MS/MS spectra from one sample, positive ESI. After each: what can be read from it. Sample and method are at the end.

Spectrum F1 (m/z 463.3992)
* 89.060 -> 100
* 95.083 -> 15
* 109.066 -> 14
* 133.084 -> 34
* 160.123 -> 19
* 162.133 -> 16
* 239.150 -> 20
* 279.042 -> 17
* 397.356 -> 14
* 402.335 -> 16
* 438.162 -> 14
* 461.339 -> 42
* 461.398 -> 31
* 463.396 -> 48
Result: Ion formula probably C26H55O6+. This scan alone may not settle the call. Some main peaks are unassigned, so the spectrum may be mixed. RT = 632 s

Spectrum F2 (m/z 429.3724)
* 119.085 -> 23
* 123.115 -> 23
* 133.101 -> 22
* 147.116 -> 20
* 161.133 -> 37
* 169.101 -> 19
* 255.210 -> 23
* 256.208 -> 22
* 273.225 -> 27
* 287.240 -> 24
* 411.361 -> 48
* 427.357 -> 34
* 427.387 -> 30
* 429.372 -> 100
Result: The ion is C29H49O2+. RT = 644 s

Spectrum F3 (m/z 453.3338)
* 123.042 -> 2
* 187.036 -> 88 C9H8NaO3+
* 188.044 -> 3
* 189.043 -> 3
* 197.079 -> 1
* 213.051 -> 1
* 223.096 -> 2
* 233.211 -> 1
* 237.107 -> 2
* 251.124 -> 2
* 391.241 -> 2
* 436.411 -> 2
* 451.232 -> 2
* 453.333 -> 100 C28H46NaO3+ (precursor)
Result: Ion formula probably C28H46NaO3+. RT = 755 s.
Structure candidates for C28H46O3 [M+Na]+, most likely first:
- 11% Cc1c(O)cc2c(c1C=O)OC(C)(CCCC(C)CCCC(C)CCCC(C)C)CC2
- 10% Cc1cc(O)c(C=O)c2c1OC(C)(CCCC(C)CCCC(C)CCCC(C)C)CC2
- 6% CC(=O)c1c(O)ccc2c1OC(C)(CCCC(C)CCCC(C)CCCC(C)C)CC2
- 4% CC(=O)c1cc2c(cc1O)OC(C)(CCCC(C)CCCC(C)CCCC(C)C)CC2
- 69% not listed

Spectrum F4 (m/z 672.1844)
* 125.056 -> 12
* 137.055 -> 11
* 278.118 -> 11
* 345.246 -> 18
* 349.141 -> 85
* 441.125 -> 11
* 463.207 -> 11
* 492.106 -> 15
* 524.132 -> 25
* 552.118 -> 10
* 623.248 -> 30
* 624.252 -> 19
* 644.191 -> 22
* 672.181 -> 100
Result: Mass differences fit CO to 644.191. RT = 533 s

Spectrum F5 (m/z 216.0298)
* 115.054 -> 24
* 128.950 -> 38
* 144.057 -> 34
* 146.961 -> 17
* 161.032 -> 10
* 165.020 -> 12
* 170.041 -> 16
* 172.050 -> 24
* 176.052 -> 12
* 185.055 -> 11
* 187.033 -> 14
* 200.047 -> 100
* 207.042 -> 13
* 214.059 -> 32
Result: Not annotated. RT = 899 s

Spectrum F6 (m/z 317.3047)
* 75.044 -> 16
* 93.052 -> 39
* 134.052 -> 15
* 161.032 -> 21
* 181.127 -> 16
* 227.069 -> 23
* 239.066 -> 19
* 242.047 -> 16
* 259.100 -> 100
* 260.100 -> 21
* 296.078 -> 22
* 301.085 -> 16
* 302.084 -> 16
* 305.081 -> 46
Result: Ion formula probably C19H41O3+. Some main peaks are unassigned, so the spectrum may be mixed. RT = 449 s

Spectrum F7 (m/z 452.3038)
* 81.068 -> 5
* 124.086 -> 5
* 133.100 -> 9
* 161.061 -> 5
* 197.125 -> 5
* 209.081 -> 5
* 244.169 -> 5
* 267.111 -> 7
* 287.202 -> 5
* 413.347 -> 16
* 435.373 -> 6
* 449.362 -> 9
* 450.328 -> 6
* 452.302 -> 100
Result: Fragments with one fitting formula: 133.100 C10H13+. RT = 614 s

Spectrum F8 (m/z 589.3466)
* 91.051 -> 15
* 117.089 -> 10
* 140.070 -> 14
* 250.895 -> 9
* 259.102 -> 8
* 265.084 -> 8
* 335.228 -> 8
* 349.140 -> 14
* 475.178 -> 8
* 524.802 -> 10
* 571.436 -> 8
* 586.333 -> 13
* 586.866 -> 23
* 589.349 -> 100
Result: No confident match or formula. RT = 540 s

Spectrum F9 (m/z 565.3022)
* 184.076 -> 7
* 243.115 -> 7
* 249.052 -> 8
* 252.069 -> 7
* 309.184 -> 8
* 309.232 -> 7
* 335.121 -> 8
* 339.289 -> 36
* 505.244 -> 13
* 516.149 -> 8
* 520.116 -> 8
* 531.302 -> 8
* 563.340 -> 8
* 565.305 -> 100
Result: Ion formula probably C27H49O10S+. Another ion of the same compound would help confirm this. RT = 450 s

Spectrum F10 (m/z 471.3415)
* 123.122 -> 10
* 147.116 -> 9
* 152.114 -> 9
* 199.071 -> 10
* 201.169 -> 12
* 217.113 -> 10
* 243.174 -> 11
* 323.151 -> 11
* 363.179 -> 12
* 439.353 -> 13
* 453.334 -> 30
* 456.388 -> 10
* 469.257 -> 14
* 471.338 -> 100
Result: Fragments with one fitting formula: 147.116 C11H15+. RT = 585 s

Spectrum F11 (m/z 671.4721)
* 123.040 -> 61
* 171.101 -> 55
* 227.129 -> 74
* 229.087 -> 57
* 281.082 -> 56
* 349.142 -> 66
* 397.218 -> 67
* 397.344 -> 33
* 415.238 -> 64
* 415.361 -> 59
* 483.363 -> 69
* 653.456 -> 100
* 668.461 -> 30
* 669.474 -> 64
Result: Candidate ion formulas, none certain: C34H69N2NaO7P+ 0.09. RT = 665 s

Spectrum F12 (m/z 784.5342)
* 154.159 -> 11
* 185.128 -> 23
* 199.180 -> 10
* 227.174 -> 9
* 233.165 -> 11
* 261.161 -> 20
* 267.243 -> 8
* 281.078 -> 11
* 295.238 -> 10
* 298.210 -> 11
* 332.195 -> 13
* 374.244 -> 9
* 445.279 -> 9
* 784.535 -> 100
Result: Fragments with one fitting formula: 154.159 C10H20N+. RT = 451 s

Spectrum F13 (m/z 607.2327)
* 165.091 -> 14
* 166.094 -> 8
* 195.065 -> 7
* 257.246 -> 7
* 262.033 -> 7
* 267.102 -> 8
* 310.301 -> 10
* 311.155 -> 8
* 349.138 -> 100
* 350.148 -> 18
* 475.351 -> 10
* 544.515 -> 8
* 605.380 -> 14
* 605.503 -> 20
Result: Not annotated. RT = 787 s

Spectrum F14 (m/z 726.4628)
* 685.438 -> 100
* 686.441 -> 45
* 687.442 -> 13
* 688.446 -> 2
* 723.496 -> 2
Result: Candidate ion formulas, none certain: C35H68NO14+ 0.09. RT = 847 s

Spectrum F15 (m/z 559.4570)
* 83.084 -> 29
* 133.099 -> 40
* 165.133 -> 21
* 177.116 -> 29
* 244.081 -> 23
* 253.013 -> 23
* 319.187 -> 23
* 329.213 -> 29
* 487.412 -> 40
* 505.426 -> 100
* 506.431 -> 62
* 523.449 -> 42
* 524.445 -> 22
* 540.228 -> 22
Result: Mass differences fit 3 H2O to 505.426. Fragments with one fitting formula: 83.084 C6H11+. RT = 465 s

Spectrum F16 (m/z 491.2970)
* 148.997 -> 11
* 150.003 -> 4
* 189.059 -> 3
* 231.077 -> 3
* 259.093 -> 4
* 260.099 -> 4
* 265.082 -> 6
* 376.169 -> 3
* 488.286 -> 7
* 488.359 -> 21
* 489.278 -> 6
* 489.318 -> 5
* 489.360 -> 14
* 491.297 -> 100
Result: Not annotated. RT = 534 s

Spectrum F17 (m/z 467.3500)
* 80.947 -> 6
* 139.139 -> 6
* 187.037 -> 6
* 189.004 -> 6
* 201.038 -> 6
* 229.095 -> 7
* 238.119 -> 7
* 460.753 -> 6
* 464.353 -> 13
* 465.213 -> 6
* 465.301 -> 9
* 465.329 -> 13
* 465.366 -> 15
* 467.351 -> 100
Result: No confident match or formula. RT = 644 s

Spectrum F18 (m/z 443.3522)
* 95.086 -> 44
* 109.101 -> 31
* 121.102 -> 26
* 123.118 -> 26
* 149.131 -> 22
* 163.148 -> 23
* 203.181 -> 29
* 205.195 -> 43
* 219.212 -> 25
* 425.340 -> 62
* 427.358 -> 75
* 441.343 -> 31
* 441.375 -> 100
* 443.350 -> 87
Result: The ion is C29H47O3+. RT = 644 s

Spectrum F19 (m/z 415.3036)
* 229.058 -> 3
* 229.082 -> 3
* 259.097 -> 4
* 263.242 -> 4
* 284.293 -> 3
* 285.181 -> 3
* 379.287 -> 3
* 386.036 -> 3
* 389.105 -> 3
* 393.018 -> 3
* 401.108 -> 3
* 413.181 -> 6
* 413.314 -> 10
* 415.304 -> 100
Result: No confident match or formula. RT = 444 s

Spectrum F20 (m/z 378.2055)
* 211.065 -> 12
* 212.070 -> 33 C13H10NO2+
* 226.087 -> 18 C14H12NO2+
* 254.044 -> 8
* 254.080 -> 96 C15H12NO3+
* 255.087 -> 28 C15H13NO3+•
* 257.081 -> 17
* 266.079 -> 12 C16H12NO3+
* 271.097 -> 9
* 313.143 -> 37 C22H19NO+•
* 358.307 -> 8
* 359.293 -> 8
* 376.294 -> 10
* 378.207 -> 100 C24H28NO3+ (precursor)
Result: Ion formula probably C24H28NO3+. RT = 516 s.
Structure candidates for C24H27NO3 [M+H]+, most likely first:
- 13% COc1ccc2c([nH]c3cc(O)c(C=O)cc32)c1CC=C(C)CCC=C(C)C
- 13% COc1ccc2c3c([nH]c2c1CC=C(C)CCC=C(C)C)C(=O)C=C(C)C3=O
- 74% not listed

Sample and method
Species: Citrus sinensis
MS platform: maXis 4G
Preparation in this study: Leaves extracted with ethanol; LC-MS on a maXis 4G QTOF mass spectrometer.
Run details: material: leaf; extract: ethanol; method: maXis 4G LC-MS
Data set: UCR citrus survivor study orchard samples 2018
